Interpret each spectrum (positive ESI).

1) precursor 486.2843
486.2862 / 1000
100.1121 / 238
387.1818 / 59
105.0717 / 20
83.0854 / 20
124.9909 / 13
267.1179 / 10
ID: Fragments with one fitting formula: 100.1121 C6H14N+, 83.0854 C6H11+. Elutes at 0.6 min.

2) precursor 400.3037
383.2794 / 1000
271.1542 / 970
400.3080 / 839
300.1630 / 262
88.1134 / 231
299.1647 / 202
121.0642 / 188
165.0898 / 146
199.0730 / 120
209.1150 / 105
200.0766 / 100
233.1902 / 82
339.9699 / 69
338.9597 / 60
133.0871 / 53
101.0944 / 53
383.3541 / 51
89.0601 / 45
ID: [M+NH4]+ of C22H38O5; best candidate, uncertain: Triton X-45(n=4), CC(C)(C)CC(C)(C)c1ccc(OCCOCCOCCOCCO)cc1. Confidence 0.60. Elutes at 1.2 min.
Structure candidates for C22H38O5 [M+NH4]+, most likely first: Triton X-45(n=4), CC(C)(C)CC(C)(C)c1ccc(OCCOCCOCCOCCO)cc1 60%; none of these 40%
Peak formulas, by exact mass: 121.0642 = C8H9O+; 271.1542 = C14H23O5+; 383.2794 = C22H39O5+; 400.3080 = precursor

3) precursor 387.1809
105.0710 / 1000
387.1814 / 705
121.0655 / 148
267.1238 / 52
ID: Ion formula probably C22H27O6+. A better scan would help confirm this. Elutes at 0.6 min.

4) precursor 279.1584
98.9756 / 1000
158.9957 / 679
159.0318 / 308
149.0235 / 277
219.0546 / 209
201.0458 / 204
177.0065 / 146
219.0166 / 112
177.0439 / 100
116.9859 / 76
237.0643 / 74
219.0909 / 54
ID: Likely calcium adduct ion: CaC10H27N2O4+. Confidence 0.73. Elutes at 1.0 min.

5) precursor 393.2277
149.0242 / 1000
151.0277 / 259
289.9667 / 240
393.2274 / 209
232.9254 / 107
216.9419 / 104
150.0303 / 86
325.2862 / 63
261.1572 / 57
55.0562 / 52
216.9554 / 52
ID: C22H33O6+; most likely C22H32O6 as [M+H]+. No structure assigned. A better scan would help confirm this. Confidence 0.77. Elutes at 1.0 min.
Peak formulas, by exact mass: 149.0242 = C8H5O3+; 393.2274 = precursor

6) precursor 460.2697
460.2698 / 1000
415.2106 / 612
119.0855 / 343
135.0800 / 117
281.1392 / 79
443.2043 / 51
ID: Ion formula probably C26H38NO6+. Confidence 0.59. Elutes at 0.7 min.
Peak formulas, by exact mass: 119.0855 = C9H11+; 135.0800 = C9H11O+; 281.1392 = C15H21O5+; 415.2106 = C24H31O6+; 460.2698 = precursor

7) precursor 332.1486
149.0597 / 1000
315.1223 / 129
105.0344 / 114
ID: [M+NH4]+ of C18H18O5, probably Diethylene glycol dibenzoate, O=C(OCCOCCOC(=O)c1ccccc1)c1ccccc1. Confidence 0.87. Elutes at 0.7 min.
Structure candidates for C18H18O5 [M+NH4]+, most likely first: Diethylene glycol dibenzoate, O=C(OCCOCCOC(=O)c1ccccc1)c1ccccc1 87%; none of these 13%
Peak formulas, by exact mass: 105.0344 = C7H5O+ benzoyl; 149.0597 = C9H9O2+ (*CCOC(=O)c1ccccc1); 315.1223 = C18H19O5+

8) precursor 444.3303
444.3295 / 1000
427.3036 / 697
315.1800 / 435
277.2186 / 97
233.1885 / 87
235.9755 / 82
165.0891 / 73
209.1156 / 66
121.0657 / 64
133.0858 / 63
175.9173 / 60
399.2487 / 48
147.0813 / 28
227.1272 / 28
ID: [M+NH4]+ of C24H42O6, probably CC(C)(C)CC(C)(C)c1ccc(OCCOCCOCCOCCOCCO)cc1. A better scan would help confirm this. Confidence 0.70. Elutes at 1.2 min.
Structure candidates for C24H42O6 [M+NH4]+, most likely first: CC(C)(C)CC(C)(C)c1ccc(OCCOCCOCCOCCOCCO)cc1 70%; none of these 30%
Peak formulas, by exact mass: 121.0657 = C8H9O+; 147.0813 = C10H11O+; 227.1272 = C12H19O4+; 315.1800 = C16H27O6+ (*c1ccc(OCCOCCOCCOCCOCCO)cc1); 427.3036 = C24H43O6+; 444.3295 = precursor

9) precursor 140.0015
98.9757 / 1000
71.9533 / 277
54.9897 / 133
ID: Reads as inorganic or metal-containing ion. Confidence 0.80. Elutes at 1.0 min.

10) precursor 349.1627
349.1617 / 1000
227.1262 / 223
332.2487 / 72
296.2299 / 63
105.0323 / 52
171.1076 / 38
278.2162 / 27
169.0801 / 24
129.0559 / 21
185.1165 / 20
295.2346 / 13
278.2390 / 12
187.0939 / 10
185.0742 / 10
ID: Ion formula probably C17H26NaO6+. Elutes at 1.0 min.

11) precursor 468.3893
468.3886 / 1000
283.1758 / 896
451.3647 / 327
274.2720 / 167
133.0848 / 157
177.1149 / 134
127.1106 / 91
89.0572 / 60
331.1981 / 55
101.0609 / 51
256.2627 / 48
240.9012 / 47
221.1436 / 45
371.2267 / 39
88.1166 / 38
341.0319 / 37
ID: C24H54NO7+; most likely C24H50O7 as [M+NH4]+. No structure assigned. A better scan would help confirm this. Confidence 0.91. Elutes at 1.1 min.
Structure candidates for C24H50O7 [M+NH4]+, most likely first: Hexaethylene glycol monododecyl ether, CCCCCCCCCCCCOCCOCCOCCOCCOCCOCCO 41%; CCCCCCCCCCC(C)OCCOCCOCCOCCOCCOCCO (in silico) 4%; CCCCCCCC(CCCC)OCCOCCOCCOCCOCCOCCO 3%; none of these 52%
Peak formulas, by exact mass: 256.2627 = C16H34NO+; 283.1758 = C12H27O7+; 451.3647 = C24H51O7+; 468.3886 = precursor

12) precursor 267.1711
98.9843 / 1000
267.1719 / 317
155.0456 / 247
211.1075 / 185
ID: Candidate ion formulas, none certain: C12H28O4P+ 0.19. Precursor loses C4H8 to 211.1075. Elutes at 1.2 min.

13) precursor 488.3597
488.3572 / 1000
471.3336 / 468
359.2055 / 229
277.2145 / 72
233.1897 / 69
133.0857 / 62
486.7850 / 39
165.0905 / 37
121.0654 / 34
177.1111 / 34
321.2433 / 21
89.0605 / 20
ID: [M+NH4]+ of C26H46O7, probably CC(C)(C)CC(C)(C)c1ccc(OCCOCCOCCOCCOCCOCCO)cc1. Likely class: Benzene and substituted derivatives. Confidence 0.78. Elutes at 1.2 min.
Structure candidates for C26H46O7 [M+NH4]+, most likely first: CC(C)(C)CC(C)(C)c1ccc(OCCOCCOCCOCCOCCOCCO)cc1 78%; none of these 22%
Peak formulas, by exact mass: 121.0654 = C8H9O+; 165.0905 = C10H13O2+; 233.1897 = C16H25O+ (*CCOc1ccc(C(C)(C)CC(C)(C)C)cc1); 359.2055 = C18H31O7+ (*c1ccc(OCCOCCOCCOCCOCCOCCO)cc1); 471.3336 = C26H47O7+; 488.3572 = precursor

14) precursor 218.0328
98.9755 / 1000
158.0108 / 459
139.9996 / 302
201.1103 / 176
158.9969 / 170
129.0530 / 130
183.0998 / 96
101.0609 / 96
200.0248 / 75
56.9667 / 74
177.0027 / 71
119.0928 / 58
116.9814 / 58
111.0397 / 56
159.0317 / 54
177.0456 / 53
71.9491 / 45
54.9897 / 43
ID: Likely calcium adduct ion: CaC6H12NO5+. Confidence 0.62. Elutes at 0.9 min.

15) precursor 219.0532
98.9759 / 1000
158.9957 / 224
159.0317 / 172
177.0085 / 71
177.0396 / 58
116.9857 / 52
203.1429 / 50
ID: Reads as metal adduct ion. Confidence 0.60. Elutes at 0.9 min.

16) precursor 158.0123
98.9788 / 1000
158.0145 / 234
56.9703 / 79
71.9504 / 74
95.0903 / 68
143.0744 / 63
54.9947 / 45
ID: Reads as inorganic or metal-containing ion. Confidence 0.80. Elutes at 1.1 min.

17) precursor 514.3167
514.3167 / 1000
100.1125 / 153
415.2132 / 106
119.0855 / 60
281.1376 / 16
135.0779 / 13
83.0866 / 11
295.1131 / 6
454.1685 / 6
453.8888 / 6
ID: Candidate ion formulas, none certain: C30H44NO6+ 0.72. If C30H44NO6+: peaks explained: 415.2132 C24H31O6+, 281.1376 C15H21O5+, 119.0855 C9H11+, 100.1125 C6H14N+. Elutes at 0.6 min.

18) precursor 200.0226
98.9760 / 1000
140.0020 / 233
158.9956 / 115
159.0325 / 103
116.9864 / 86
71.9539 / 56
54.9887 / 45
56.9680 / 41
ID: Likely calcium adduct ion: CaC6H10NO4+. Confidence 0.80. Elutes at 1.0 min.

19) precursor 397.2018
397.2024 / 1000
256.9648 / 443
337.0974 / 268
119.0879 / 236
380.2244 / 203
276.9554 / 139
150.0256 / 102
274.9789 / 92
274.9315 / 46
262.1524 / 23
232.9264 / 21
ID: The ion is C24H29O5+. A better scan would help confirm this. Elutes at 0.6 min.

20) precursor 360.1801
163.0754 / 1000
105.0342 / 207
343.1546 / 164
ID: Tentatively Di(propylene glycol) dibenzoate, CC(COCC(C)OC(=O)c1ccccc1)OC(=O)c1ccccc1 or a related isomer (C20H22O5, [M+NH4]+). Confidence 0.58. Elutes at 1.0 min.
Structure candidates for C20H22O5 [M+NH4]+, most likely first: Di(propylene glycol) dibenzoate, CC(COCC(C)OC(=O)c1ccccc1)OC(=O)c1ccccc1 40%; 3-(3-benzoyloxypropoxy)propyl benzoate, O=C(OCCCOCCCOC(=O)c1ccccc1)c1ccccc1 8%; 2-(2-benzoyloxypropoxy)propyl benzoate, CC(COC(=O)c1ccccc1)OCC(C)OC(=O)c1ccccc1 4%; 2-(1-benzoyloxypropan-2-yloxy)propyl benzoate, CC(COC(=O)c1ccccc1)OC(C)COC(=O)c1ccccc1 3%; none of these 45%
Peak formulas, by exact mass: 105.0342 = C7H5O+; 163.0754 = C10H11O2+; 343.1546 = C20H23O5+

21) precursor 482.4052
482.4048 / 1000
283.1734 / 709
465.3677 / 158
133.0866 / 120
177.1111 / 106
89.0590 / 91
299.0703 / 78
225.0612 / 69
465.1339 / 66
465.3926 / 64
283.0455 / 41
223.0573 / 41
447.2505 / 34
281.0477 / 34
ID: The ion is C25H56NO7+. A better scan would help confirm this. Elutes at 1.0 min.

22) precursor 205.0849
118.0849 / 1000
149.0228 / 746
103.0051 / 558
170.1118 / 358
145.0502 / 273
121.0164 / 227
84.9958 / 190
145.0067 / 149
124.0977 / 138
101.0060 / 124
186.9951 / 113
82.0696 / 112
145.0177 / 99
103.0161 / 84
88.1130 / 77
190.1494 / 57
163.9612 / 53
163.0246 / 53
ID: The ion is C12H13O3+. A better scan would help confirm this. Some main peaks are unassigned, so the spectrum may be mixed. Elutes at 1.2 min.

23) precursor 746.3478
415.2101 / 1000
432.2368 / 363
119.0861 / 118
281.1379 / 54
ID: Candidate ion formulas, none certain: C49H48NO6+ 0.10. Fragments with one fitting formula: 119.0861 C9H11+. Elutes at 0.7 min.

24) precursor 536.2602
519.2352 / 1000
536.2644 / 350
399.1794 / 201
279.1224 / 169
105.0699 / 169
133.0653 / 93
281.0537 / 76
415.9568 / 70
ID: Precursor loses NH3 to 519.2352. Fragments with one fitting formula: 105.0699 C8H9+. Elutes at 1.2 min.

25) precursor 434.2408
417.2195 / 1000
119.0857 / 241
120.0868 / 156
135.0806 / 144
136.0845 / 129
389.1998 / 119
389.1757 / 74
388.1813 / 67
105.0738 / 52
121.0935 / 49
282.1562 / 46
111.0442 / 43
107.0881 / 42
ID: Fragments with one fitting formula: 135.0806 C9H11O+, 119.0857 C9H11+. Elutes at 0.6 min.

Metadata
Run type: standard
Material: lipid standards
Method: reversed phase LC-QTOF
Dataset: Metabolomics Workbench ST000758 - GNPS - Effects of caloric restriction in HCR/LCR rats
Tags: Metabolomics Workbench, ST000758, MS analysis
